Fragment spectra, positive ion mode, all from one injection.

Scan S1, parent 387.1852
129.056 2
121.066 23 C8H9O+
119.051 4
106.074 10
105.071 100 C8H9+
103.054 3
93.070 8 C7H9+
Result: Tentatively Cc1ccc(C2OC3COC(c4ccc(C)cc4)OC3C(C(O)CO)O2)cc1 (C22H26O6, [M+H]+). Elutes at 318 s.
Possible structures for C22H26O6 [M+H]+ (probability): Cc1ccc(C2OC3COC(c4ccc(C)cc4)OC3C(C(O)CO)O2)cc1 (51%); Cc1ccc(C2OCC(C3OC(c4ccc(C)cc4)OC3C(O)CO)O2)cc1 (5%); Cc1ccc(C2OCC(C(O)C(O)C3COC(c4ccc(C)cc4)O3)O2)cc1 (4%); not listed (40%)

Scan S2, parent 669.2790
669.279 100 C30H46NaO15+ (precursor)
622.043 1
611.260 3
610.260 21
609.258 57
551.242 2
550.240 7
549.234 23
490.225 4
489.216 14
443.139 2
429.195 8 C17H33O12+
409.165 3 C15H30NaO11+
370.173 1
369.174 6 C15H29O10+
354.108 3
353.103 12
338.113 3
337.108 14
309.152 2
288.170 2
287.168 6 C18H23O3+
228.148 3
227.145 18 C16H19O+
169.103 6 C13H13+
143.086 2
141.070 2
131.086 1
Result: Ion formula probably C30H46NaO15+. This scan alone may not settle the call. Elutes at 319 s.

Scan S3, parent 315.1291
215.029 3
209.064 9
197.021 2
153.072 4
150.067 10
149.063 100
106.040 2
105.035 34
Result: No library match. Formula candidates: C16H19N4OS+ (score 0.13, explains 88%). Elutes at 294 s.

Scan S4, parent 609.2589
609.258 100 C28H42NaO13+ (precursor)
607.362 4
607.246 3
551.243 3
550.241 16
549.238 52
491.212 3
490.221 7
489.215 24
429.193 8
389.226 5 C21H34NaO5+
387.215 5
387.179 6
369.175 10 C15H29O10+
369.098 6 C11H22NaO12+
353.113 3 C13H21O11+
337.111 4
309.149 8
287.169 4
261.115 8 C15H17O4+
228.148 9
227.146 19
169.102 4 C13H13+
157.102 3 C12H13+
149.062 3
143.086 6 C11H11+
141.071 3 C11H9+
105.071 4 C8H9+
Result: C28H42NaO13+; most likely C28H42O13 as [M+Na]+. No structure assigned. This scan alone may not settle the call. Elutes at 315 s.

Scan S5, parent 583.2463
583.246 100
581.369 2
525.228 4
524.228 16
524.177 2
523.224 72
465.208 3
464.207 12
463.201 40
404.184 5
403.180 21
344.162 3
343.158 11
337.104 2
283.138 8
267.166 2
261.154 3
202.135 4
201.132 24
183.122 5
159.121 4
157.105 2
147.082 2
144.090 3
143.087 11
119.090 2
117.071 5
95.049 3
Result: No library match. Formula candidates: C26H39N4O9S+ (score 0.30, explains 100%). Precursor loses C2H4O2 to 523.224, C6H12O6 to 403.180. Elutes at 302 s.

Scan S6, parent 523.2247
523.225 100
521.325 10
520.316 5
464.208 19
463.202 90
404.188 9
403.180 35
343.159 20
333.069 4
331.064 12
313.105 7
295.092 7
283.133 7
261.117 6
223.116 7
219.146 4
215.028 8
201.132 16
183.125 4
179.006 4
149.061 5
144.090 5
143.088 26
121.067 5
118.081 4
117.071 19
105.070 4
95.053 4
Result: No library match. No confident formula. Precursor loses C2H4O2 to 463.202, C6H12O6 to 343.159. Elutes at 301 s.

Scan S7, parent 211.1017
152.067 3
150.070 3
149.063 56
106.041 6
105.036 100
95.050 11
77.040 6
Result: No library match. Formula candidates: C8H19O4S+ (score 0.23, explains 94%). Elutes at 294 s.

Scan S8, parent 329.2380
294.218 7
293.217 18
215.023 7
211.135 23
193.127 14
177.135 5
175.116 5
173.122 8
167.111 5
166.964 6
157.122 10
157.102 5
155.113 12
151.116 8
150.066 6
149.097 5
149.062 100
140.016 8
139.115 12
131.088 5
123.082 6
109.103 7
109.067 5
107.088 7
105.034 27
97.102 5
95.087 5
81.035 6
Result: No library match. No confident formula. Precursor loses 2 H2O to 293.217. Small ions: 123.082 C8H11O+, 109.103 C8H13+, 109.067 C7H9O+, 81.035 C5H5O+. Elutes at 300 s.

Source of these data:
Organism: Homo sapiens
MS platform: maXis
Preparation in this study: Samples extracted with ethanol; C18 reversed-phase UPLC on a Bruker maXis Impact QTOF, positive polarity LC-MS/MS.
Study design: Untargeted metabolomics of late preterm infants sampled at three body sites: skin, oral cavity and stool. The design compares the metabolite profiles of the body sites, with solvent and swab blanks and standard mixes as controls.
Clinical group: healthy late preterm infant
Material: skin swab
Method: C18 RP-UPLC maXis Impact positive mode
Repository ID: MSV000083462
